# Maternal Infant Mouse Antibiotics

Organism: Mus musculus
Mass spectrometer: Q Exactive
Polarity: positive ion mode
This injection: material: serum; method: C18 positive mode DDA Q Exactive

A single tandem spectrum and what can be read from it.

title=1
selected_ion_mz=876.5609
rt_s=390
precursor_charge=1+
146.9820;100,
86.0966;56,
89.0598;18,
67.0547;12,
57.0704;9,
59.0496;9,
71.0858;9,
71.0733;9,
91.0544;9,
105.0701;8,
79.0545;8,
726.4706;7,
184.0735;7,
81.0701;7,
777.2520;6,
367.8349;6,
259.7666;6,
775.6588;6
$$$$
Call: Small ions: 105.0701 C8H9+, 91.0544 C7H7+, 89.0598 C4H9O2+, 86.0966 C5H12N+, 81.0701 C6H9+, 79.0545 C6H7+, 71.0858 C5H11+, 67.0547 C5H7+, 59.0496 C3H7O+, 57.0704 C4H9+. Often a marker: 89.0598 (polyethylene glycol unit); isomers are possible. No formula scored well. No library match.
